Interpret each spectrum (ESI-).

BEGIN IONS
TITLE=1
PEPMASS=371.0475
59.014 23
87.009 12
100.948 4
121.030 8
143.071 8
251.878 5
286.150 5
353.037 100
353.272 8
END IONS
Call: Precursor loses H2O to 353.037. Tentative formulas, best first: C12H11N4O10- (score 0.79, explains 72%); C23H12ClO3- (score 0.18, explains 72%). If right, neutral C12H12N4O10, [M-H]-. Assuming C12H11N4O10-: fragment formulas: 353.037 C12H9N4O9-, 121.030 C7H5O2-, 87.009 C3H3O3-, 59.014 C2H3O2-. The spectrum may be mixed. Observed at 1.2 min. Collision energy 30.

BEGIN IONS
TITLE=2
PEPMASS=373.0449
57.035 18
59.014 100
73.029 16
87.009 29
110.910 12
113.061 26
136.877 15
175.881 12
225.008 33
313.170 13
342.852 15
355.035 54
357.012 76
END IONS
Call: Precursor loses H2O to 355.035. The spectrum may be mixed. Observed at 1.2 min. Collision energy 30.

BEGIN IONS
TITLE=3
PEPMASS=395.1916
57.035 71 C3H5O-
59.014 100 C2H3O2-
63.014 41
150.169 37
256.008 38
END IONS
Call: Ion formula C17H31O10-; adduct and structure open. A better scan would help confirm this. (p = 0.91). Observed at 1.2 min. Collision energy 30.

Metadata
Species: Caenorhabditis elegans
Mass spectrometer: Thermo Orbitrap ID-X Tribrid
This injection: material: whole worms (day 1 adults); method: negative mode lipidomics, C18; medium: NGM plates with OP50, 51 mM NaCl; time: day 1 adult; genotype: osm-8(dr170) mutant; sample source: C.Elegans tissue
Dataset: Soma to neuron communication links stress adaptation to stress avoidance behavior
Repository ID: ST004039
